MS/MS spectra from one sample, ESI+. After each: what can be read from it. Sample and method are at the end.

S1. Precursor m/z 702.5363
89.0602 (100) = C4H9O2+
133.0860 (44) = C6H13O3+
87.0446 (11) = C4H7O2+
177.1121 (9) = C8H17O4+
226.9504 (8)
90.9776 (6)
74.0970 (6)
158.9642 (5)
73.0654 (3)
57.0706 (3)
Tentatively CCCCCCCCCCCCCOCCOCCOCCOCCOCCOCCOCCOCCOCCOCCOCCO or a related isomer (C35H72O12, [M+NH4]+). Likely class: Organooxygen compounds. (p = 0.59). Retention time: 10.5 min.
Ranked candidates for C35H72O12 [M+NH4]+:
- CCCCCCCCCCCCCOCCOCCOCCOCCOCCOCCOCCOCCOCCOCCOCCO 0.59
- none of these 0.41

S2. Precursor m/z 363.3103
89.0602 (100)
57.0706 (39) = C4H9+
71.0861 (28) = C5H11+
90.9771 (25)
85.1017 (21) = C6H13+
133.0859 (20)
158.9646 (8)
195.1226 (7) = C8H19O5+ loss of C12H24
107.0706 (5) = C4H11O3+
69.0705 (4)
Tentatively 3,6,9,12-Tetraoxatetracosan-1-ol, CCCCCCCCCCCCOCCOCCOCCOCCO or a related isomer (C20H42O5, [M+H]+). Likely class: Organooxygen compounds. (p = 0.60). Retention time: 10.5 min.
Ranked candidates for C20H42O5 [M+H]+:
- 3,6,9,12-Tetraoxatetracosan-1-ol, CCCCCCCCCCCCOCCOCCOCCOCCO 0.60
- 2-[2-[2-[2-(3-methylundecoxy)ethoxy]ethoxy]ethoxy]ethanol, CCCCCCCCC(C)CCOCCOCCOCCOCCO 0.04
- 2-[2-[2-[2-(5-methylundecoxy)ethoxy]ethoxy]ethoxy]ethanol, CCCCCCC(C)CCCCOCCOCCOCCOCCO 0.03
- none of these 0.33

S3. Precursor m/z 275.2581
89.0602 (100)
57.0706 (92) = C4H9+
71.0861 (75) = C5H11+
107.0706 (52) = C4H11O3+ loss of C12H24
85.1018 (33) = C6H13+ loss of C10H22O3
232.1451 (9)
257.2278 (7)
193.1219 (6)
119.0856 (6)
135.1165 (5) = C10H15+ loss of C6H20O3
Likely 2-(2-dodecoxyethoxy)ethanol, CCCCCCCCCCCCOCCOCCO or a close isomer (C16H34O3, [M+H]+). Likely class: Organooxygen compounds. (p = 0.76). Retention time: 10.5 min.
Ranked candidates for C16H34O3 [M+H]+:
- 2-(2-dodecoxyethoxy)ethanol, CCCCCCCCCCCCOCCOCCO 0.76
- none of these 0.24

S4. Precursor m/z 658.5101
89.0602 (100) = C4H9O2+
133.0860 (48) = C6H13O3+
177.1124 (11) = C8H17O4+
87.0445 (7) = C4H7O2+
217.7674 (4)
74.0969 (3)
57.0706 (2)
130.0865 (2)
131.0702 (2)
459.2806 (2)
Ion C33H72NO11+, likely [M+NH4]+ of C33H68O11; structure open. (p = 0.78). Retention time: 10.6 min.
Ranked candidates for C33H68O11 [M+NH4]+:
- C13-Alcohol-10-ethoxylate, CCCCCCCCCCCCCOCCOCCOCCOCCOCCOCCOCCOCCOCCOCCO 0.23
- CCCCCCCCCCCC(C)OCCOCCOCCOCCOCCOCCOCCOCCOCCOCCO 0.20
- CC(C)CCCCCCCCCCOCCOCCOCCOCCOCCOCCOCCOCCOCCOCCO 0.05
- none of these 0.52

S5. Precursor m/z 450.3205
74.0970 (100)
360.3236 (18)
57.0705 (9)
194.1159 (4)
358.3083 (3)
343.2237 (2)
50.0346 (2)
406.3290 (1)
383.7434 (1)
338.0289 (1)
Low-mass fragments fit 74.0970 C4H12N+, 57.0705 C4H9+. Candidate ion formulas, none certain: C26H44NO5+ 0.41. Retention time: 10.6 min.

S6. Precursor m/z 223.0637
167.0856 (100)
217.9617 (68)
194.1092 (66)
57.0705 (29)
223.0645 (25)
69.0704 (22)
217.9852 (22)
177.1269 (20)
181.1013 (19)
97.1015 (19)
Low-mass fragments fit 97.1015 C7H13+, 69.0704 C5H9+, 57.0705 C4H9+. Retention time: 10.6 min.

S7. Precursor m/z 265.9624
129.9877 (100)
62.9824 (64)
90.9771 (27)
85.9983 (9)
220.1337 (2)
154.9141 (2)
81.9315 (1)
Reads as inorganic or metal-containing ion. (p = 0.80). Retention time: 10.6 min.

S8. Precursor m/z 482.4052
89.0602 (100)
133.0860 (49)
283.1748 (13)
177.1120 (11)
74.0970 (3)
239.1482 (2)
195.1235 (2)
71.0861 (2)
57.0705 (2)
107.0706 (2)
Ion C25H56NO7+, likely [M+NH4]+ of C25H52O7; structure open. Likely class: Organooxygen compounds. (p = 0.88). Retention time: 10.6 min.
Ranked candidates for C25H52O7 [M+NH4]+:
- CCCCCCCCCCCCCOCCOCCOCCOCCOCCOCCO 0.27
- CCCCCCCCCCCC(C)OCCOCCOCCOCCOCCOCCO (in silico) 0.08
- none of these 0.65

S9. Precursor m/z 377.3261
89.0602 (100)
133.0860 (35)
195.1228 (20) = C8H19O5+ loss of C13H26
107.0708 (7) = C4H11O3+
151.0967 (6) = C6H15O4+
57.0705 (4) = C4H9+
177.1120 (4)
71.0862 (4)
85.1017 (2)
130.0867 (2)
Tentatively 2-[2-[2-(2-tridecoxyethoxy)ethoxy]ethoxy]ethanol, CCCCCCCCCCCCCOCCOCCOCCOCCO or a related isomer (C21H44O5, [M+H]+). Likely class: Organooxygen compounds. (p = 0.58). Retention time: 10.7 min.
Ranked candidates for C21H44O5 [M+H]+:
- 2-[2-[2-(2-tridecoxyethoxy)ethoxy]ethoxy]ethanol, CCCCCCCCCCCCCOCCOCCOCCOCCO 0.58
- none of these 0.42

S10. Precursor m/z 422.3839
89.0602 (100)
195.1224 (35) = C8H19O5+
133.0862 (34)
74.0970 (13)
90.0634 (11)
87.0442 (10) = C4H7O2+
57.0706 (8) = C4H9+
107.0707 (7) = C4H11O3+
303.3238 (6)
177.1133 (6)
Tentatively 2-[2-[2-(2-pentadecoxyethoxy)ethoxy]ethoxy]ethanol, CCCCCCCCCCCCCCCOCCOCCOCCOCCO or a related isomer (C23H48O5, [M+NH4]+). Likely class: Organooxygen compounds. (p = 0.50). Retention time: 10.7 min.
Ranked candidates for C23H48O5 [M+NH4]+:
- 2-[2-[2-(2-pentadecoxyethoxy)ethoxy]ethoxy]ethanol, CCCCCCCCCCCCCCCOCCOCCOCCOCCO 0.50
- none of these 0.50

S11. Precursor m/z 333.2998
89.0602 (100)
57.0706 (20) = C4H9+
151.0966 (20) = C6H15O4+ loss of C13H26
71.0862 (18) = C5H11+
85.1015 (9) = C6H13+
133.0862 (6)
95.0855 (5) = C7H11+
107.0708 (4) = C4H11O3+
81.0707 (4)
251.1641 (4)
Tentatively 2-[2-(2-tridecoxyethoxy)ethoxy]ethanol, CCCCCCCCCCCCCOCCOCCOCCO or a related isomer (C19H40O4, [M+H]+). (p = 0.64). Retention time: 10.7 min.
Ranked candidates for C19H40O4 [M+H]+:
- 2-[2-(2-tridecoxyethoxy)ethoxy]ethanol, CCCCCCCCCCCCCOCCOCCOCCO 0.64
- 2-[2-[2-(11-methyldodecoxy)ethoxy]ethoxy]ethanol, CC(C)CCCCCCCCCCOCCOCCOCCO 0.04
- none of these 0.32

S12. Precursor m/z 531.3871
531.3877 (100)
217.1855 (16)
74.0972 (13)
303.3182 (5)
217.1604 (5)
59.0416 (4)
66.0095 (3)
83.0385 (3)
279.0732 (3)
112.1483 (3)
Composition C27H56NaO8+; not identified further. This ion alone may not settle the call. Retention time: 10.7 min.

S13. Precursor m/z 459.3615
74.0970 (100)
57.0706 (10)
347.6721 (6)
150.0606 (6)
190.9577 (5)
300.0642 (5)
Low-mass fragments fit 74.0970 C4H12N+. Candidate ion formulas, none certain: C25H51N2O3S+ 0.13. Retention time: 10.7 min.

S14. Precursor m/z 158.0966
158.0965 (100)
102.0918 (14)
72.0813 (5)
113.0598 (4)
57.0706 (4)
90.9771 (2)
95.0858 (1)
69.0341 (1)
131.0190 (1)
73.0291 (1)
Low-mass fragments fit 57.0706 C4H9+. Retention time: 10.7 min.

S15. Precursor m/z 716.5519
89.0602 (100) = C4H9O2+
133.0860 (44) = C6H13O3+
177.1129 (12) = C8H17O4+
87.0445 (8) = C4H7O2+
74.0970 (7)
303.3342 (4)
107.0703 (3)
57.0705 (3)
73.0292 (2)
71.0859 (2)
Ion C36H78NO12+, likely [M+NH4]+ of C36H74O12; structure open. Likely class: Organooxygen compounds. (p = 0.74). Retention time: 10.8 min.
Ranked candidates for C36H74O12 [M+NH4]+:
- CCCCCCCCCCCCCCOCCOCCOCCOCCOCCOCCOCCOCCOCCOCCOCCO 0.46
- none of these 0.54

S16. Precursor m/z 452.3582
89.0603 (100) = C4H9O2+
73.0290 (68) = C3H5O2+
74.0969 (46)
133.0861 (44) = C6H13O3+
57.0706 (43) = C4H9+
71.0861 (26) = C5H11+
85.1017 (19) = C6H13+
239.1485 (12)
177.1122 (10) = C8H17O4+
151.0979 (7) = C6H15O4+
Ion formula probably C23H50NO7+. (p = 0.53). Retention time: 10.8 min.

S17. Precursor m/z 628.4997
89.0602 (100) = C4H9O2+
133.0861 (50) = C6H13O3+
177.1124 (11) = C8H17O4+
87.0446 (5) = C4H7O2+
74.0970 (4)
130.0867 (2)
131.0706 (2)
73.0655 (2)
415.2552 (2)
107.0707 (2)
Tentatively CCCCCCCCCCCCCCOCCOCCOCCOCCOCCOCCOCCOCCOCCO or a related isomer (C32H66O10, [M+NH4]+). Likely class: Organooxygen compounds. (p = 0.66). Retention time: 10.8 min.
Ranked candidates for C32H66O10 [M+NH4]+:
- CCCCCCCCCCCCCCOCCOCCOCCOCCOCCOCCOCCOCCOCCO 0.66
- none of these 0.34

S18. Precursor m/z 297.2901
256.2637 (100) = C16H34NO+ loss of C2H3N
95.0863 (11) = C7H11+
69.0704 (9) = C5H9+
57.0706 (8) = C4H9+
88.0760 (8) = C4H10NO+
81.0703 (6) = C6H9+
68.9806 (6)
127.1044 (5)
169.1006 (5)
Ion formula probably C18H37N2O+. (p = 0.77). Retention time: 10.8 min.

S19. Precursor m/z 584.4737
89.0602 (100) = C4H9O2+
133.0861 (50) = C6H13O3+
177.1122 (11) = C8H17O4+
74.0970 (7)
87.0447 (4)
371.2285 (3)
57.0707 (3)
130.0862 (3)
107.0707 (2)
221.1386 (2)
Tentatively CCCCCCCCCCCCCCOCCOCCOCCOCCOCCOCCOCCOCCO or a related isomer (C30H62O9, [M+NH4]+). Likely class: Organooxygen compounds. (p = 0.60). Retention time: 10.8 min.
Ranked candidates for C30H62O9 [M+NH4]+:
- CCCCCCCCCCCCCCOCCOCCOCCOCCOCCOCCOCCOCCO 0.60
- none of these 0.40

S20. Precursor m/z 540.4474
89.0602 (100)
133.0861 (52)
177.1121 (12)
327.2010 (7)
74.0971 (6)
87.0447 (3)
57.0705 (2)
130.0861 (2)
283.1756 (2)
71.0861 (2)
Tentatively CCCCCCCCCCCCCCOCCOCCOCCOCCOCCOCCOCCO or a related isomer (C28H58O8, [M+NH4]+). (p = 0.60). Retention time: 10.8 min.
Ranked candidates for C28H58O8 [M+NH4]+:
- CCCCCCCCCCCCCCOCCOCCOCCOCCOCCOCCOCCO 0.60
- none of these 0.40

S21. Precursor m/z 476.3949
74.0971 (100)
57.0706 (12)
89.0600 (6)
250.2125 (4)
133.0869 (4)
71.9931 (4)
Low-mass fragments fit 89.0600 C4H9O2+, 74.0971 C4H12N+. Candidate ion formulas, none certain: C26H54NO6+ 0.62. Retention time: 10.8 min.

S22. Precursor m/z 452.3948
89.0602 (100)
133.0860 (50)
239.1489 (22) = C10H23O6+
74.0971 (6)
177.1120 (6)
151.0963 (5) = C6H15O4+
57.0705 (4) = C4H9+
71.0861 (4)
195.1226 (3)
85.1018 (2)
Likely CCCCCCCCCCCCCCOCCOCCOCCOCCOCCO or a close isomer (C24H50O6, [M+NH4]+). (p = 0.74). Retention time: 10.9 min.
Ranked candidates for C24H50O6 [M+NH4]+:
- CCCCCCCCCCCCCCOCCOCCOCCOCCOCCO 0.74
- none of these 0.26

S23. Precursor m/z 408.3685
89.0602 (100)
195.1229 (46) = C8H19O5+
133.0860 (38)
74.0970 (15)
107.0706 (9) = C4H11O3+
151.0965 (8) = C6H15O4+
177.1120 (6)
57.0707 (5) = C4H9+
71.0862 (4)
303.3380 (2)
Tentatively 2-[2-[2-(2-tetradecoxyethoxy)ethoxy]ethoxy]ethanol, CCCCCCCCCCCCCCOCCOCCOCCOCCO or a related isomer (C22H46O5, [M+NH4]+). Likely class: Organooxygen compounds. (p = 0.64). Retention time: 10.9 min.
Ranked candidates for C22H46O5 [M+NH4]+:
- 2-[2-[2-(2-tetradecoxyethoxy)ethoxy]ethoxy]ethanol, CCCCCCCCCCCCCCOCCOCCOCCOCCO 0.64
- none of these 0.36

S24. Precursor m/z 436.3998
74.0971 (100)
89.0604 (23)
57.0704 (10) = C4H9+
133.0861 (10)
303.3222 (7)
195.1222 (5)
150.8571 (3)
327.8239 (3)
Ion formula probably C24H54NO5+. (p = 0.87). Retention time: 10.9 min.

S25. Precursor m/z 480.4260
74.0970 (100)
217.0842 (15)
89.0602 (15)
57.0705 (11) = C4H9+
133.0860 (9)
87.0443 (7) = C4H7O2+
217.1097 (5)
303.3227 (5)
239.1474 (4)
279.0121 (3)
Ion formula probably C26H58NO6+. Likely class: Organooxygen compounds. (p = 0.87). Retention time: 10.9 min.

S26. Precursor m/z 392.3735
74.0971 (100)
89.0604 (56)
217.2382 (23)
133.0858 (15)
217.2637 (11)
303.3357 (9)
90.0634 (9)
57.0706 (8) = C4H9+
71.0864 (6) = C5H11+
199.0587 (6)
Ion formula probably C22H50NO4+. Likely class: Organooxygen compounds. (p = 0.89). Retention time: 10.9 min.

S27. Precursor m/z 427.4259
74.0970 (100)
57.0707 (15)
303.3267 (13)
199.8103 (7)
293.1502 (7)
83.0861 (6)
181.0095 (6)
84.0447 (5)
Low-mass fragments fit 83.0861 C6H11+, 74.0970 C4H12N+. Candidate ion formulas, none certain: C26H55N2O2+ 0.42. Retention time: 10.9 min.

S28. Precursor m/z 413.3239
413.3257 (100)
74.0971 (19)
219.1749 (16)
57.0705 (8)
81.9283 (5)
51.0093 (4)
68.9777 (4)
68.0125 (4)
Composition C22H46NaO5+; not identified further. This ion alone may not settle the call. Retention time: 11.0 min.

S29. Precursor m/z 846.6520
59.0498 (100) = C3H7O+
74.0970 (63)
115.1124 (12) = C7H15O+
173.1544 (8) = C10H21O2+
117.0914 (6) = C6H13O2+
75.1004 (5)
71.0862 (3)
87.0452 (3)
303.3191 (3)
89.0605 (3)
Ion formula probably C43H92NO14+. This spectrum alone may not be enough to confirm it. (p = 0.71). Retention time: 11.0 min.

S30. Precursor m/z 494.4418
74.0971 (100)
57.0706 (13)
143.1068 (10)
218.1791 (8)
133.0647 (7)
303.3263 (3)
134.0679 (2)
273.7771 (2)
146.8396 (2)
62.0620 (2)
Low-mass fragments fit 143.1068 C8H15O2+, 133.0647 C9H9O+, 74.0971 C4H12N+. Retention time: 11.0 min.

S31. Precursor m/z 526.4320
89.0602 (100)
74.0970 (88)
133.0859 (55)
57.0705 (13) = C4H9+
95.0857 (13) = C7H11+
177.1124 (9)
81.0704 (9) = C6H9+
69.0704 (9) = C5H9+
83.0861 (8) = C6H11+
327.1985 (7)
Ion formula probably C27H60NO8+. Likely class: Organooxygen compounds. (p = 0.62). Retention time: 11.0 min.

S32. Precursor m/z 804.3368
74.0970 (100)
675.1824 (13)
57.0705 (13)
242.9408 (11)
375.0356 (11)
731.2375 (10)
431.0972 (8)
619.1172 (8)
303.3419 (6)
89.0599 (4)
Low-mass fragments fit 74.0970 C4H12N+, 57.0705 C4H9+. Retention time: 11.1 min.

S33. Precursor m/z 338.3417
83.0861 (100) = C6H11+
97.1016 (86) = C7H13+
69.0706 (86) = C5H9+
57.0706 (75) = C4H9+
71.0861 (58) = C5H11+
95.0860 (58) = C7H11+
81.0705 (45) = C6H9+
121.1014 (42) = C9H13+
109.1014 (39) = C8H13+
111.1172 (39) = C8H15+
Ion C22H44NO+, likely [M+H]+ of C22H43NO; structure open. Likely class: Fatty Acyls. (p = 0.93). Retention time: 11.1 min.

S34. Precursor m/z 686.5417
74.0971 (100)
57.0706 (16) = C4H9+
303.3284 (14)
89.0600 (10) = C4H9O2+
370.7778 (6)
399.2414 (6)
241.2566 (6)
243.2994 (6)
399.1446 (6)
Ion formula probably C35H76NO11+. (p = 0.57). Retention time: 11.1 min.

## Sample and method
Acquired on: Q Exactive HF
Run type: blank
Project: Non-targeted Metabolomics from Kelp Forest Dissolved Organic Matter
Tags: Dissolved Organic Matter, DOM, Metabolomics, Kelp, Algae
